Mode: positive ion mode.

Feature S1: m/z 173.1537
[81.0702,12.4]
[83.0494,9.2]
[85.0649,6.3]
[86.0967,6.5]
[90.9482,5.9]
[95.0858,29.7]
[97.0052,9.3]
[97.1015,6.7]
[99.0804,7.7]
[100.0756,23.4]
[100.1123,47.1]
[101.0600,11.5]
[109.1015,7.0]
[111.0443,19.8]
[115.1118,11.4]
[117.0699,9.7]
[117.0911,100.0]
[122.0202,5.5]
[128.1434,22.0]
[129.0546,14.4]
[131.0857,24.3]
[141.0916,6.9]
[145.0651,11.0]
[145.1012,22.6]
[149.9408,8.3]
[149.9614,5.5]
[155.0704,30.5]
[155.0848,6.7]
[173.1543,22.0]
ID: C10H21O2+; most likely C10H20O2 as [M+H]+. No structure assigned. RT 7.1 min.

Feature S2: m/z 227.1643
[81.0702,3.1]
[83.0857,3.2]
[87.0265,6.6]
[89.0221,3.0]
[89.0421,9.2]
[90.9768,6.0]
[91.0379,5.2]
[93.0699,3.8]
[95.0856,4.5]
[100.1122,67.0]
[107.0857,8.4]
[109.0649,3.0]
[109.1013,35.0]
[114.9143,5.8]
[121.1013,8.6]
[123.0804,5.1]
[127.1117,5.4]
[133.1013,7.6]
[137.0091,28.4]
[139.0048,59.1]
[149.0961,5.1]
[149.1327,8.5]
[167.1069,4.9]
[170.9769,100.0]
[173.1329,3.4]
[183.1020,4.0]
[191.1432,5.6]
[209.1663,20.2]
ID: Tentative composition C13H23O3+. This scan alone may not settle the call. Much of the strong signal is not assigned to this ion. RT 6.9 min.

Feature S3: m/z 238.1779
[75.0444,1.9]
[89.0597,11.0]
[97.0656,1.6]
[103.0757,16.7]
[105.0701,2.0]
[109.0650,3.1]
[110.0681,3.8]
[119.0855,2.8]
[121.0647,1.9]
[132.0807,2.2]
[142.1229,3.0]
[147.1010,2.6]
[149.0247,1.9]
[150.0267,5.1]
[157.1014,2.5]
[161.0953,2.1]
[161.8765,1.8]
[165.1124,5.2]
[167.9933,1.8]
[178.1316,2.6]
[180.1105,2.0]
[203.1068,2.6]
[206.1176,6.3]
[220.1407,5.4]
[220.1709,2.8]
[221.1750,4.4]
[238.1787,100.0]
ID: C12H25NNaO2+; most likely C12H25NO2 as [M+Na]+. No structure assigned. Another ion of the same compound would help confirm this. RT 6.9 min.
Peaks: 75.0444 C3H7O2+ | 97.0656 C6H9O+ | 103.0757 C5H11O2+ | 105.0701 C8H9+ | 109.0650 C7H9O+ | 119.0855 C9H11+ | 142.1229 C8H16NO+ (loss of C4H9NaO) | 238.1787 C12H25NNaO2+ precursor

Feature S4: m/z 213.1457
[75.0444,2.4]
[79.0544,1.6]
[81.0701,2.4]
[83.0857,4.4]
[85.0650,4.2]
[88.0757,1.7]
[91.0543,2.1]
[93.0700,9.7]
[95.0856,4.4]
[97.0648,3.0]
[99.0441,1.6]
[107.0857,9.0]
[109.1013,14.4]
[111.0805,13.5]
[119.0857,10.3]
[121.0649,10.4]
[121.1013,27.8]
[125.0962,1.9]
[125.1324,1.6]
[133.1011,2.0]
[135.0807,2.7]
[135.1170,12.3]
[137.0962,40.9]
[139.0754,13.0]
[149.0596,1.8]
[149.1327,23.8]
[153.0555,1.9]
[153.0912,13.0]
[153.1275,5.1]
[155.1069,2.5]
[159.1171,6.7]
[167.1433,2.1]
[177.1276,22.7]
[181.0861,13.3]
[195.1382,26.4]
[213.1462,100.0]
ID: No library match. Formula: undetermined. Fragments with one fitting formula: 155.1069 C9H15O2+, 153.0912 C9H13O2+, 139.0754 C8H11O2+, 137.0962 C9H13O+, 75.0444 C3H7O2+. RT 6.9 min.

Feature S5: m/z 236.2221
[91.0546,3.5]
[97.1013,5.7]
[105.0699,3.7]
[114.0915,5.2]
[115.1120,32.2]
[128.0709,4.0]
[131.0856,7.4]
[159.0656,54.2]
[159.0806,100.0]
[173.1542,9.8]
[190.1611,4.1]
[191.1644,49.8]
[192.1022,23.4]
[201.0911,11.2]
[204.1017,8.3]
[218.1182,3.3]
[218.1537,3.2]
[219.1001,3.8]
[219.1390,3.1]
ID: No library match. Formula: undetermined. Precursor loses C2H7N to 191.1644. RT 7.0 min.

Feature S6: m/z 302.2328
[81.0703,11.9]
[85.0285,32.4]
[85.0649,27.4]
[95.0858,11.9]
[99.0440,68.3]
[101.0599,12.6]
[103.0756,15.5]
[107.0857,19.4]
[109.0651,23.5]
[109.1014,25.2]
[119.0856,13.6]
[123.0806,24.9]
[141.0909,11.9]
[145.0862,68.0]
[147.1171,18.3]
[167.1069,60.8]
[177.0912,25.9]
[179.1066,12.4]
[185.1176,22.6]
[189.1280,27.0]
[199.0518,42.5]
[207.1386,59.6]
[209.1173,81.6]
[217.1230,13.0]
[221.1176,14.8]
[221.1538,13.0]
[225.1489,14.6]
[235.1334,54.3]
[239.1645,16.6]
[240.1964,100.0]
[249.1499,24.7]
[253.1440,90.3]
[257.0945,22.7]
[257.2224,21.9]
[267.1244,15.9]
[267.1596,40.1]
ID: Tentative composition C16H32NO4+. This scan alone may not settle the call. RT 7.0 min.
Peaks: 81.0703 C6H9+ | 85.0285 C4H5O2+ | 85.0649 C5H9O+ | 95.0858 C7H11+ | 99.0440 C5H7O2+ | 101.0599 C5H9O2+ | 103.0756 C5H11O2+ | 107.0857 C8H11+ | 109.0651 C7H9O+ | 109.1014 C8H13+ | 119.0856 C9H11+ | 123.0806 C8H11O+ | 141.0909 C8H13O2+ | 145.0862 C7H13O3+ | 147.1171 C11H15+ | 185.1176 C10H17O3+ | 189.1280 C13H17O+ | 207.1386 C13H19O2+ (loss of C3H13NO2) | 221.1538 C14H21O2+ (loss of C2H11NO2) | 225.1489 C13H21O3+ (loss of C3H11NO) | 239.1645 C14H23O3+ (loss of C2H9NO) | 240.1964 C14H26NO2+ (loss of C2H6O2)

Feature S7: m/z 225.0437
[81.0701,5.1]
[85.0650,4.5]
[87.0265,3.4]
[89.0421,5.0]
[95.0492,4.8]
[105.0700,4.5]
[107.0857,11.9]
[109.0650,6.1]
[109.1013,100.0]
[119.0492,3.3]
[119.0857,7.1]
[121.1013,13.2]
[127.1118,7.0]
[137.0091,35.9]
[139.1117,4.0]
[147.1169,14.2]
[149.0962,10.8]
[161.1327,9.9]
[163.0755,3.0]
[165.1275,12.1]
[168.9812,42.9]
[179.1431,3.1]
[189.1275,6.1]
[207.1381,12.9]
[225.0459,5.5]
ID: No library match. Formula: undetermined. Precursor loses C4H8 to 168.9812. Fragments with one fitting formula: 109.0650 C7H9O+, 81.0701 C6H9+. RT 6.9 min.

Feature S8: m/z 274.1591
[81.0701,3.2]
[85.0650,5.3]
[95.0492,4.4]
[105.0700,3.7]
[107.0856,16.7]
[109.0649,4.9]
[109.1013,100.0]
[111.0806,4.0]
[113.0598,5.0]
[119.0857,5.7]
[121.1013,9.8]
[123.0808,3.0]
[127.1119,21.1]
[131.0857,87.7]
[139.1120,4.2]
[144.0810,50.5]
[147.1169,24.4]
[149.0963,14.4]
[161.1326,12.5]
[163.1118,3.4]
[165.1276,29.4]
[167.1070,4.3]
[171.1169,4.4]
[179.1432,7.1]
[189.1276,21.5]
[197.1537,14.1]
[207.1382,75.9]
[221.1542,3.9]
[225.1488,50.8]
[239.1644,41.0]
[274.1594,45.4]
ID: C20H20N+; most likely C20H19N as [M+H]+. No structure assigned. RT 6.9 min.

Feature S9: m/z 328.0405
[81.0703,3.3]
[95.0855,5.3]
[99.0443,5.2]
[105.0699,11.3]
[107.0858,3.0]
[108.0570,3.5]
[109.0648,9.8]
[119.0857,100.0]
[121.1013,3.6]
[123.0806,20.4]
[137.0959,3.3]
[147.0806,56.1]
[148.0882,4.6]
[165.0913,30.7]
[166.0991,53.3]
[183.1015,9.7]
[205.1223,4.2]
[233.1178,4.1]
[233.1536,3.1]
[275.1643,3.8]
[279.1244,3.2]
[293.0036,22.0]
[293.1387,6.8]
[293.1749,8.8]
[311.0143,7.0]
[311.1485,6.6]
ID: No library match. Formula candidates: C14H15ClNO4S+ 0.39. Precursor loses H2O + NH3 to 293.0036. Fragments with one fitting formula: 123.0806 C8H11O+, 119.0857 C9H11+, 109.0648 C7H9O+, 105.0699 C8H9+, 99.0443 C5H7O2+, 95.0855 C7H11+. RT 7.1 min.

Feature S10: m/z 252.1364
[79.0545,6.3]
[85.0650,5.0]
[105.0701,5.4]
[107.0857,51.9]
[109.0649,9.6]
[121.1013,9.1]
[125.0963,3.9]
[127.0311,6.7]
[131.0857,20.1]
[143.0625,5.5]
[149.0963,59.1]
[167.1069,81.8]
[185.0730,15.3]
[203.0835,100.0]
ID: Tentative composition C11H23ClNO3+. RT 6.9 min.
Peaks: 79.0545 C6H7+ | 85.0650 C5H9O+ | 105.0701 C8H9+ | 107.0857 C8H11+ | 109.0649 C7H9O+ | 121.1013 C9H13+ | 127.0311 C7H8Cl+ | 131.0857 C10H11+ | 143.0625 C8H12Cl+ | 185.0730 C10H14ClO+ (loss of CH9NO2) | 203.0835 C10H16ClO2+ (loss of CH7NO)

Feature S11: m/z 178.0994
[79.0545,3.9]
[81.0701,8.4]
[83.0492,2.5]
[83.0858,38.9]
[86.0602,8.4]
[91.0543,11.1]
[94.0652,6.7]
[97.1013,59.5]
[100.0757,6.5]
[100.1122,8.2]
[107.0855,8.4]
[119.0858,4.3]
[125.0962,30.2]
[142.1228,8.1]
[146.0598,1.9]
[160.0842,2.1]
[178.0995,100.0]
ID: [M+H]+ of C8H16ClNO; best candidate, uncertain: 8-chlorooctanamide, NC(=O)CCCCCCCCl. RT 6.8 min.
Peaks: 79.0545 C6H7+ (loss of C2H10ClNO) | 81.0701 C6H9+ (loss of C2H8ClNO) | 83.0492 C5H7O+ (loss of C3H10ClN) | 83.0858 C6H11+ (loss of C2H6ClNO) | 86.0602 C4H8NO+ (loss of C4H9Cl) | 97.1013 C7H13+ (loss of CH4ClNO) | 100.0757 C5H10NO+ (loss of C3H7Cl) | 100.1122 C6H14N+ (loss of C2H3ClO) | 142.1228 C8H16NO+ (loss of HCl) | 178.0995 C8H17ClNO+ precursor
Possible structures for C8H16ClNO [M+H]+ (probability): 8-chlorooctanamide, NC(=O)CCCCCCCCl: 0.63 | not listed: 0.37

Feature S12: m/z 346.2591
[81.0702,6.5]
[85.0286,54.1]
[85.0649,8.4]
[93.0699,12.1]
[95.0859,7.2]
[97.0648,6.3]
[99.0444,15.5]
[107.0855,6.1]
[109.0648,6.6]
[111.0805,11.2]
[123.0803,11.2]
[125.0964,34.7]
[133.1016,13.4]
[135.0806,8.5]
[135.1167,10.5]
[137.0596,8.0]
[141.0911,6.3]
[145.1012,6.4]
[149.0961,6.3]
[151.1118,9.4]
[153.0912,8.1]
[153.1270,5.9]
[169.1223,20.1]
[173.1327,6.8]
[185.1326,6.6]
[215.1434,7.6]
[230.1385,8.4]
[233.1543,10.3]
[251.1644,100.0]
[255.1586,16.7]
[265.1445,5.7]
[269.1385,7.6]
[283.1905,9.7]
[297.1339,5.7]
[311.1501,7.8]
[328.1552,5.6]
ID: C18H36NO5+; most likely C18H32O5 as [M+NH4]+. No structure assigned. RT 6.7 min.
Peaks: 81.0702 C6H9+ | 85.0286 C4H5O2+ | 85.0649 C5H9O+ | 93.0699 C7H9+ | 95.0859 C7H11+ | 97.0648 C6H9O+ | 99.0444 C5H7O2+ | 107.0855 C8H11+ | 109.0648 C7H9O+ | 111.0805 C7H11O+ | 123.0803 C8H11O+ | 125.0964 C8H13O+ | 133.1016 C10H13+ | 135.0806 C9H11O+ | 135.1167 C10H15+ | 137.0596 C8H9O2+ | 141.0911 C8H13O2+ | 145.1012 C11H13+ | 149.0961 C10H13O+ | 151.1118 C10H15O+ | 153.0912 C9H13O2+ | 153.1270 C10H17O+ | 169.1223 C10H17O2+ | 173.1327 C13H17+ | 185.1326 C14H17+ | 215.1434 C15H19O+ | 230.1385 C11H20NO4+ | 233.1543 C15H21O2+ | 251.1644 C15H23O3+ (loss of C3H13NO2) | 283.1905 C16H27O4+ (loss of C2H9NO)

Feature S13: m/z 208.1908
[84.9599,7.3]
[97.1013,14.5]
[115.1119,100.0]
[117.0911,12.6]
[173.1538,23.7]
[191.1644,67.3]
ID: C10H26NO3+; most likely C10H22O3 as [M+NH4]+. No structure assigned. RT 7.0 min.
Peaks: 97.1013 C7H13+ | 115.1119 C7H15O+ (loss of C3H11NO2) | 173.1538 C10H21O2+ (loss of H2O + NH3) | 191.1644 C10H23O3+ (loss of NH3)
Possible structures for C10H22O3 [M+NH4]+ (probability): 1-(1-butoxypropan-2-yloxy)propan-2-ol, CCCCOCC(C)OCC(C)O: 0.14 | not listed: 0.86

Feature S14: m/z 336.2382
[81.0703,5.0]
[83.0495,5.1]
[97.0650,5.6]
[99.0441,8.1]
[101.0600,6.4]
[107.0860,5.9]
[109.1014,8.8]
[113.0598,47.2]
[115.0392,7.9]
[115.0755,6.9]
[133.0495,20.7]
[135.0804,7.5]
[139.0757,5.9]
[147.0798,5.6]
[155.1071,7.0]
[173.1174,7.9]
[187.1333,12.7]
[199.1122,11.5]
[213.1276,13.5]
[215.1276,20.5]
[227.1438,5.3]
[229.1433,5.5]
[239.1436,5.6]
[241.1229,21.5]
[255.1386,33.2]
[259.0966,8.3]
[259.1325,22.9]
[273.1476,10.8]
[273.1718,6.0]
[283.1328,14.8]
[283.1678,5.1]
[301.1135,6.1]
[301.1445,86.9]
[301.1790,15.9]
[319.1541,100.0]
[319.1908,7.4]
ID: Tentative composition C16H34NO6+. This scan alone may not settle the call. Much of the strong signal is not assigned to this ion. RT 7.1 min.

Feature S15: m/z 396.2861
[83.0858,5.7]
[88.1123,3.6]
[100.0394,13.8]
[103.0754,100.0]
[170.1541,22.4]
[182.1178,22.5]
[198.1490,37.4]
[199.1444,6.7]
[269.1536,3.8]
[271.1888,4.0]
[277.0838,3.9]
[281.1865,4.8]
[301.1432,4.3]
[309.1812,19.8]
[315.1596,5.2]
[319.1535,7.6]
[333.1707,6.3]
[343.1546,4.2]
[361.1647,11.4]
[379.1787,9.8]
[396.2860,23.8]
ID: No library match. Formula candidates: C21H38N3O4+ 0.57. The first would be C21H37N3O4 as [M+H]+. Under C21H38N3O4+: fragments: 309.1812 C16H25N2O4+, 281.1865 C15H25N2O3+, 199.1444 C10H19N2O2+, 198.1490 C11H20NO2+, 182.1178 C10H16NO2+, 170.1541 C10H20NO+, 103.0754 C5H11O2+, 100.0394 C4H6NO2+, 83.0858 C6H11+. RT 7.0 min.

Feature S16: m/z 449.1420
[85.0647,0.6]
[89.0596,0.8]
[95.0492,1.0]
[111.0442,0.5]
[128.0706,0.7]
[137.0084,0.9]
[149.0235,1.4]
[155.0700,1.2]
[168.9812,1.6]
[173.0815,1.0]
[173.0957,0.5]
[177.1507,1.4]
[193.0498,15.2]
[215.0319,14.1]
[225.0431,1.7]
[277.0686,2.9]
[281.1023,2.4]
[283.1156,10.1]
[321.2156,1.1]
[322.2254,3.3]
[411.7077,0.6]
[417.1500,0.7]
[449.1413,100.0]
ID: C20H26NaO10+; most likely C20H26O10 as [M+Na]+. No structure assigned. RT 6.9 min.
Peaks: 89.0596 C4H9O2+ | 95.0492 C6H7O+ | 137.0084 C3H5O6+ | 149.0235 C8H5O3+ | 155.0700 C8H11O3+ | 173.0815 C8H13O4+ | 193.0498 C10H9O4+ | 215.0319 C10H8NaO4+ | 277.0686 C12H14NaO6+ | 281.1023 C14H17O6+ | 283.1156 C12H20NaO6+ | 449.1413 C20H26NaO10+ precursor
Possible structures for C20H26O10 [M+Na]+ (probability): O=C(O)CCCCC(=O)OCCOCCOCCOC(=O)c1ccc(C(=O)O)cc1 (in silico): 0.12 | not listed: 0.88

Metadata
Source given for the study: environmental samples
Mass spectrometer: Q Exactive
Setting: coral reef
Material: reef water dissolved organic matter
Title: Moorea2021 Diel PearlJam Recharge
